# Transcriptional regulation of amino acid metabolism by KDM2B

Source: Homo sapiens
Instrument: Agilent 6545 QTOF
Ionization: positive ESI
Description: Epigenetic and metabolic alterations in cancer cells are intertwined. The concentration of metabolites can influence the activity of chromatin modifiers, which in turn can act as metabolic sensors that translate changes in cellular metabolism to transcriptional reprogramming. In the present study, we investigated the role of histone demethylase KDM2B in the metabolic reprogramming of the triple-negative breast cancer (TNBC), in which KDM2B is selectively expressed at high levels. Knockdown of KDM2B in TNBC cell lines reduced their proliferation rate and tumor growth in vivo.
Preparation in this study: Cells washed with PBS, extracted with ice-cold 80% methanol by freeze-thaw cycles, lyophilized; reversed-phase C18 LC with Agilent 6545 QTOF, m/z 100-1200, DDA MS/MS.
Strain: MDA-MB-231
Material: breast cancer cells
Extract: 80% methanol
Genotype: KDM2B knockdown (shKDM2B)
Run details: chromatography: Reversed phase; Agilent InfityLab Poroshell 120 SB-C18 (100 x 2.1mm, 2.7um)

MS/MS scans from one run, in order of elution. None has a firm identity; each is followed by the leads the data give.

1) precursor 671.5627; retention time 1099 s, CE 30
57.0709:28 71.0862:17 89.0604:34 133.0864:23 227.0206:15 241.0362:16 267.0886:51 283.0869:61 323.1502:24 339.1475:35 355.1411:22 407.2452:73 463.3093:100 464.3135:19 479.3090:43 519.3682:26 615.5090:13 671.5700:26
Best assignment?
Best ion formula, uncertain: C40H79O5S+. The call may need more than this one scan. Some main peaks are unassigned, so the spectrum may be mixed.

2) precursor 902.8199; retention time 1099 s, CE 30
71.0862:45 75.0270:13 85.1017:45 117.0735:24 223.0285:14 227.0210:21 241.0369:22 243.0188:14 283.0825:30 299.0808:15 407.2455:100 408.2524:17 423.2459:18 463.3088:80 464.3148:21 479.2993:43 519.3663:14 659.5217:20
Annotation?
By mass alone: 85.1017 C6H13+, 71.0862 C5H11+. Formula: undetermined. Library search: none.

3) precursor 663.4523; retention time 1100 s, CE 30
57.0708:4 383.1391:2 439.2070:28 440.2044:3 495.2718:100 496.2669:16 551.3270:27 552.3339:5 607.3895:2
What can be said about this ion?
Best ion formula, uncertain: C42H64O4P+. The call may need more than this one scan. Some main peaks are unassigned, so the spectrum may be mixed.

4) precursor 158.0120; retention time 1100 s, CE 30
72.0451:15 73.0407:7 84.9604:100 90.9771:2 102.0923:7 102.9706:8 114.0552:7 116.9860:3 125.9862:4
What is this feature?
Formula: undetermined. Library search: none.

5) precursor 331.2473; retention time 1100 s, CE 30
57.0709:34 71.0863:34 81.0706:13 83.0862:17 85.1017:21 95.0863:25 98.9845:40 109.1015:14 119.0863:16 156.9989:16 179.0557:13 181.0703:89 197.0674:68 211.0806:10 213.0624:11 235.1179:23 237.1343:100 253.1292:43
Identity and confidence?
Best ion formula, uncertain: C18H35O5+. The call may need more than this one scan. Some main peaks are unassigned, so the spectrum may be mixed.

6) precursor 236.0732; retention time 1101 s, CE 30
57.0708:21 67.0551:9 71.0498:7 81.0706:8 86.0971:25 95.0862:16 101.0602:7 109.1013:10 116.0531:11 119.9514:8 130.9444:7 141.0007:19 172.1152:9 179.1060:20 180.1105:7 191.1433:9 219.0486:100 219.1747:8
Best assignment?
[M+NH4]+ of C12H10O2S; a weak lead is Diphenylsulfone, O=S(=O)(c1ccccc1)c1ccccc1 or something close to it.
Ranked candidates for C12H10O2S [M+NH4]+: 0.31 Diphenylsulfone, O=S(=O)(c1ccccc1)c1ccccc1 | 0.69 none of these
Peak assignments: 219.0486 C12H11O2S+ | 141.0007 C6H5O2S+ | 101.0602 C5H9O2+ | 95.0862 C7H11+ | 81.0706 C6H9+ | 71.0498 C4H7O+ | 67.0551 C5H7+ | 57.0708 C4H9+

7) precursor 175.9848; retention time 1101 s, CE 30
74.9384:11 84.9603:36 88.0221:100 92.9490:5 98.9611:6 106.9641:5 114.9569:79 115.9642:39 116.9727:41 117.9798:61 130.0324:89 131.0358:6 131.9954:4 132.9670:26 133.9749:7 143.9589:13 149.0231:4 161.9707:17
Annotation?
Reads as inorganic or metal-containing ion. A better scan would help confirm this.

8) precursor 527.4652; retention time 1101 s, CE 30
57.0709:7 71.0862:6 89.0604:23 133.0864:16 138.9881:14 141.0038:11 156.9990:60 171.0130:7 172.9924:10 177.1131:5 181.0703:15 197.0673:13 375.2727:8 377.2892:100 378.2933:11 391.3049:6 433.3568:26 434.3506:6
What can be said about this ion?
By mass alone: 133.0864 C6H13O3+, 89.0604 C4H9O2+, 71.0862 C5H11+. Commonly read as 133.0864 (polyethylene glycol unit), 89.0604 (polyethylene glycol unit), though other structures fit. Formula: undetermined. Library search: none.

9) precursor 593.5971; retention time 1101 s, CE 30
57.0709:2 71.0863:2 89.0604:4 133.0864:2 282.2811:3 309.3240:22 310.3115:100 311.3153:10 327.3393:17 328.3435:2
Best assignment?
Likely CCCCCCCCCCCCCCCCCC(=O)NCCNC(=O)CCCCCCCCCCCCCCCCC or a close isomer (C38H76N2O2, [M+H]+). Likely class: Fatty Acyls.
Ranked candidates for C38H76N2O2 [M+H]+: 0.75 CCCCCCCCCCCCCCCCCC(=O)NCCNC(=O)CCCCCCCCCCCCCCCCC | 0.25 none of these
Peak assignments: 310.3115 C20H40NO+

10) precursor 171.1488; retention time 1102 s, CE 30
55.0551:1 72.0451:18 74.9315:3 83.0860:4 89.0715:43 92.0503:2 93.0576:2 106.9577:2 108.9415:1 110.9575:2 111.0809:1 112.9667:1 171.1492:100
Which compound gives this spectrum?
Tentatively 3-Cyclohexyl-1,1-dimethylurea, CN(C)C(=O)NC1CCCCC1 (C9H18N2O, [M+H]+).
Ranked candidates for C9H18N2O [M+H]+: 0.65 3-Cyclohexyl-1,1-dimethylurea, CN(C)C(=O)NC1CCCCC1 | 0.35 none of these
Peak assignments: 171.1492 precursor | 92.0503 C6H6N+ | 89.0715 C3H9N2O+ | 83.0860 C6H11+ | 72.0451 C3H6NO+

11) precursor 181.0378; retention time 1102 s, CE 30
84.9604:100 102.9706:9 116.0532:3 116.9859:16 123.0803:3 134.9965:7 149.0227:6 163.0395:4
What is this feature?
Reads as metal adduct ion.

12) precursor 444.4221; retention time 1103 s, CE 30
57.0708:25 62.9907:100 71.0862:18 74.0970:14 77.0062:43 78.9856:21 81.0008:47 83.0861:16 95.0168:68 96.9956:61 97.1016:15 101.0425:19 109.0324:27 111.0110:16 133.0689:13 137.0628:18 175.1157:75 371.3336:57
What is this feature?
By mass alone: 97.1016 C7H13+, 83.0861 C6H11+, 74.0970 C4H12N+, 71.0862 C5H11+. Formula: undetermined. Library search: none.

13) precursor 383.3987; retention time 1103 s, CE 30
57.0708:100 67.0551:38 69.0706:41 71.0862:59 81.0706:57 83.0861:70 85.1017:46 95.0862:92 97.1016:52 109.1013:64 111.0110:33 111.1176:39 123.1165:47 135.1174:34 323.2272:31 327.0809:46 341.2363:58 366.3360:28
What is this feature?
A weak lead: FA 24:1 amide, C24H47NO, [M+NH4]+. This ion alone may not settle the call.
Peak assignments: 135.1174 C10H15+ | 123.1165 C9H15+ | 111.1176 C8H15+ | 109.1013 C8H13+ | 97.1016 C7H13+ | 95.0862 C7H11+ | 85.1017 C6H13+ | 83.0861 C6H11+ | 81.0706 C6H9+ | 71.0862 C5H11+ | 69.0706 C5H9+ | 67.0551 C5H7+ | 57.0708 C4H9+

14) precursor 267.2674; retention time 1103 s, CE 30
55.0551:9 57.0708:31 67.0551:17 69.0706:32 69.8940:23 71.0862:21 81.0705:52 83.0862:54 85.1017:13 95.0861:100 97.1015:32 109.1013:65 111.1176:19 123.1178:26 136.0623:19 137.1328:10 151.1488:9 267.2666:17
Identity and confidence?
A weak lead: FOH 18:2, C18H34O, [M+H]+.
Peak assignments: 267.2666 precursor | 151.1488 C11H19+ | 137.1328 C10H17+ | 123.1178 C9H15+ | 111.1176 C8H15+ | 109.1013 C8H13+ | 97.1015 C7H13+ | 95.0861 C7H11+ | 85.1017 C6H13+ | 83.0862 C6H11+ | 81.0705 C6H9+ | 71.0862 C5H11+ | 69.0706 C5H9+ | 67.0551 C5H7+ | 57.0708 C4H9+ | 55.0551 C4H7+

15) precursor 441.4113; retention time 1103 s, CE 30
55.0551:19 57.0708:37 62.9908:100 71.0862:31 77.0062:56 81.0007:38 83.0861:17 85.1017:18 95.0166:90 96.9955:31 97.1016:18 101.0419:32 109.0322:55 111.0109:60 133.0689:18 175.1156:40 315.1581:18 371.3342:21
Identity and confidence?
By mass alone: 97.1016 C7H13+, 85.1017 C6H13+, 83.0861 C6H11+, 71.0862 C5H11+. Formula: undetermined. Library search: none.

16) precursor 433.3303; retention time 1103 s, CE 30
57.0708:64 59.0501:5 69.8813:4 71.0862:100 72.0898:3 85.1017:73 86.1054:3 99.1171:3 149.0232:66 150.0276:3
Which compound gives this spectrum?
C27H45O4+; most likely C27H44O4 as [M+H]+. No structure assigned. Likely class: Benzene and substituted derivatives.
Ranked candidates for C27H44O4 [M+H]+: 0.14 CC(C)CCCCCCCOC(=O)c1ccccc1C(=O)OCCCCCCC(C)C | 0.09 2-O-decyl 1-O-nonyl benzene-1,2-dicarboxylate, CCCCCCCCCCOC(=O)c1ccccc1C(=O)OCCCCCCCCC | 0.77 none of these
Peak assignments: 149.0232 C8H5O3+ | 85.1017 C6H13+ | 71.0862 C5H11+ | 59.0501 C3H7O+ | 57.0708 C4H9+

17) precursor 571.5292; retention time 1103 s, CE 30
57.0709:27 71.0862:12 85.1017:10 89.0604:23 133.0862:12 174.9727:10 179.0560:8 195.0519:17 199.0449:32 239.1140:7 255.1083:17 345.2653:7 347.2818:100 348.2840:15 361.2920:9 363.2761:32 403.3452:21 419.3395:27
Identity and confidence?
By mass alone: 133.0862 C6H13O3+, 89.0604 C4H9O2+, 85.1017 C6H13+, 71.0862 C5H11+. Commonly read as 89.0604 (polyethylene glycol unit), though other structures fit. Formula: undetermined. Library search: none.

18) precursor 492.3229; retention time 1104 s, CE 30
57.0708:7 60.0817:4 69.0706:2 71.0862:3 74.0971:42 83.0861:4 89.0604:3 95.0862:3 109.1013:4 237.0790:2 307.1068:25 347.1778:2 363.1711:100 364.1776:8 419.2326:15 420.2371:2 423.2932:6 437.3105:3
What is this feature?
Best ion formula, uncertain: C28H47NO4P+.

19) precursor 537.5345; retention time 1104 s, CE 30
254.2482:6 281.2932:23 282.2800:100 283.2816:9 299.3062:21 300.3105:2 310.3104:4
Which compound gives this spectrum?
[M+H]+ of C34H68N2O2; a weak lead is N-[2-(hexadecanoylamino)ethyl]hexadecanamide, CCCCCCCCCCCCCCCC(=O)NCCNC(=O)CCCCCCCCCCCCCCC or something close to it. Likely class: Fatty Acyls.
Ranked candidates for C34H68N2O2 [M+H]+: 0.68 N-[2-(hexadecanoylamino)ethyl]hexadecanamide, CCCCCCCCCCCCCCCC(=O)NCCNC(=O)CCCCCCCCCCCCCCC | 0.32 none of these
Peak assignments: 299.3062 C18H39N2O+ | 282.2800 C18H36NO+ | 254.2482 C16H32NO+

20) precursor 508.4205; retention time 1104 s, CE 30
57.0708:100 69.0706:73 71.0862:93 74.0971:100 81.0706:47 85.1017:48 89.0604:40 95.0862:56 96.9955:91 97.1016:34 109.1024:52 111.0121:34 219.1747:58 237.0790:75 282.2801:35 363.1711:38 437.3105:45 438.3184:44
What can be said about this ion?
By mass alone: 97.1016 C7H13+, 95.0862 C7H11+, 89.0604 C4H9O2+, 85.1017 C6H13+, 81.0706 C6H9+, 74.0971 C4H12N+, 71.0862 C5H11+, 69.0706 C5H9+. Commonly read as 89.0604 (polyethylene glycol unit), though other structures fit. Formula: undetermined. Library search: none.

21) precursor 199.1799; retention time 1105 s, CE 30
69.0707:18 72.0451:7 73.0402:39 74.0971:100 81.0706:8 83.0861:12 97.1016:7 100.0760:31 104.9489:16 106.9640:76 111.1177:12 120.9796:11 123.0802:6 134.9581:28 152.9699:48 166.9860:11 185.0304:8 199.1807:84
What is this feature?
C11H23N2O+; most likely C11H22N2O as [M+H]+. No structure assigned. The spectrum may be mixed.
Ranked candidates for C11H22N2O [M+H]+: 0.10 3-cyclohexyl-1,1-diethylurea, CCN(CC)C(=O)NC1CCCCC1 | 0.90 none of these
Peak assignments: 199.1807 precursor | 111.1177 C8H15+ | 100.0760 C5H10NO+ | 97.1016 C7H13+ | 83.0861 C6H11+ | 81.0706 C6H9+ | 74.0971 C4H12N+ | 73.0402 C2H5N2O+ | 72.0451 C3H6NO+ | 69.0707 C5H9+

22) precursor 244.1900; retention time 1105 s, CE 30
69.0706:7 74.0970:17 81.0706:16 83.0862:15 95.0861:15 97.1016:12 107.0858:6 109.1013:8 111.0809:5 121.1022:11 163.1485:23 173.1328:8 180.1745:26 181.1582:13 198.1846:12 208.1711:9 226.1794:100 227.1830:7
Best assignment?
C13H26NO3+; most likely C13H25NO3 as [M+H]+. No structure assigned. Likely class: Fatty Acyls.
Ranked candidates for C13H25NO3 [M+H]+: 0.21 13-amino-13-oxotridecanoic acid, NC(=O)CCCCCCCCCCCC(=O)O (in silico) | 0.79 none of these
Peak assignments: 208.1711 C13H22NO+ | 180.1745 C12H22N+ | 173.1328 C13H17+ | 163.1485 C12H19+ | 121.1022 C9H13+ | 111.0809 C7H11O+ | 109.1013 C8H13+ | 107.0858 C8H11+ | 97.1016 C7H13+ | 95.0861 C7H11+ | 83.0862 C6H11+ | 81.0706 C6H9+ | 74.0970 C4H12N+ | 69.0706 C5H9+

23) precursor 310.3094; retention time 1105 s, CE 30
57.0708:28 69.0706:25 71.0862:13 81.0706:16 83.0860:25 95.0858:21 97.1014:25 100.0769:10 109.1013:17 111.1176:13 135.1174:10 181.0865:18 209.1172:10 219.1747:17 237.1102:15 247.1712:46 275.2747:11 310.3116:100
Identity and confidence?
The ion is C20H40NO+. Possibly formed in the source.
Peak assignments: 310.3116 precursor | 275.2747 C20H35+ | 135.1174 C10H15+ | 111.1176 C8H15+ | 109.1013 C8H13+ | 100.0769 C5H10NO+ | 97.1014 C7H13+ | 95.0858 C7H11+ | 83.0860 C6H11+ | 81.0706 C6H9+ | 71.0862 C5H11+ | 69.0706 C5H9+ | 57.0708 C4H9+

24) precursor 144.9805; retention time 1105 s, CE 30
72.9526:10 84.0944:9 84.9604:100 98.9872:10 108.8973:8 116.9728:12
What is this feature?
Reads as inorganic or metal-containing ion. A better scan would help confirm this.

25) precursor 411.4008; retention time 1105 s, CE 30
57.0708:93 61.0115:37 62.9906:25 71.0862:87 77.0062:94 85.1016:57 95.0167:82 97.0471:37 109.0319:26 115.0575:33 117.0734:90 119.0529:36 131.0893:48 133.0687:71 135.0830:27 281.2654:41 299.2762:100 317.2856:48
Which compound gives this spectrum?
By mass alone: 85.1016 C6H13+, 71.0862 C5H11+. Formula: undetermined. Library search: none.
